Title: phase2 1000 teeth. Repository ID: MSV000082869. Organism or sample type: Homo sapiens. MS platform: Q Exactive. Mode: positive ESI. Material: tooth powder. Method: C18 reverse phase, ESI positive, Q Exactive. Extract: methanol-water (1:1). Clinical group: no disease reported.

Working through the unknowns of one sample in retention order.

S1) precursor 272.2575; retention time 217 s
# > 20 %
272.2578 [precursor]
# 5–20 %
87.0440 [C4H7O2+] 186.2213 [C12H28N+ (C4H6O2 lost)]
# ≤ 5 %
95.0853 [C7H11+] 192.9100 210.9242 248.8996
Result: [M]+ of C16H34NO2; probably 3-carboxypropyl-decyl-dimethylazanium, CCCCCCCCCC[N+](C)(C)CCCC(=O)O or a near isomer.
Structure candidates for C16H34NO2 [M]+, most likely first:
3-carboxypropyl-decyl-dimethylazanium, CCCCCCCCCC[N+](C)(C)CCCC(=O)O (75%)
not listed (25%)

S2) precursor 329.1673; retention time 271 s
# > 20 %
270.1848 [C18H24NO+ (CHNS lost)] 302.1566 [C18H24NOS+ (HCN lost)] 329.1686 [precursor]
# 5–20 %
87.0262 [C4H7S+] 181.1044 [C11H17S+] 293.1928 311.2029
# ≤ 5 %
81.0699 [C6H9+] 83.0855 95.0856 97.1011 111.0261 121.1010 [C9H13+] 143.0888 159.0682 160.0757 167.0887 237.2207
Result: Ion C19H25N2OS+, likely [M+H]+ of C19H24N2OS; structure open. Likely class: Quinolines and derivatives.

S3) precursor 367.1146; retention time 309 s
# > 20 %
247.0941 [C12H16NaO4+] 367.1115 [precursor]
# 5–20 %
81.0701 [C6H9+] 90.9768 95.0856 [C7H11+] 107.0854 [C8H11+] 109.1011 [C8H13+] 121.1012 [C9H13+] 261.2214
# ≤ 5 %
79.0544 93.0699 [C7H9+] 147.1173 149.1329 [C11H17+] 163.1480 173.1327 [C13H17+] 243.2108 305.2458 344.1599
Result: Ion formula probably C19H20NaO6+.

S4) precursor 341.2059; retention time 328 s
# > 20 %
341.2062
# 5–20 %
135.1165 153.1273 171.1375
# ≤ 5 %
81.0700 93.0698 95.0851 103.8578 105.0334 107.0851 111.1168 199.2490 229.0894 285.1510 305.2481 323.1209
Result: Candidate ion formulas, none certain: C17H29N2O5+ 0.33. Small ions: 153.1273 C10H17O+, 135.1165 C10H15+, 111.1168 C8H15+, 107.0851 C8H11+, 95.0851 C7H11+, 93.0698 C7H9+, 81.0700 C6H9+.

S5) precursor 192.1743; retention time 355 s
# > 20 %
91.0541 [C7H7+] 100.1120 [C6H14N+ (C7H8 lost)] 192.1744 [precursor]
# 5–20 %
86.0964 [C5H12N+] 133.0644
# ≤ 5 %
128.0190 130.9489 171.8679
Result: [M]+ of C13H22N; a weak lead is Benzyl-triethylammonium, CC[N+](CC)(CC)Cc1ccccc1 or something close to it. Likely class: Benzene and substituted derivatives.
Structure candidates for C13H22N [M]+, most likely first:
Benzyl-triethylammonium, CC[N+](CC)(CC)Cc1ccccc1 (37%)
not listed (63%)

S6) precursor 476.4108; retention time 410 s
# > 20 %
81.0700 [C6H9+] 93.0699 [C7H9+] 95.0855 [C7H11+] 107.0855 [C8H11+] 109.1012 [C8H13+] 119.0855 [C9H11+] 121.1011 [C9H13+] 133.1011 [C10H13+] 135.1166 [C10H15+] 147.1168 [C11H15+] 149.1325 [C11H17+] 309.2782 [C20H37O2+]
# 5–20 %
83.0857 [C6H11+] 105.0699 [C8H9+] 123.1167 [C9H15+] 145.1009 [C11H13+] 159.1168 [C12H15+] 161.1324 [C12H17+]
Result: Ion C30H54NO3+, likely [M+NH4]+ of C30H50O3; structure open.
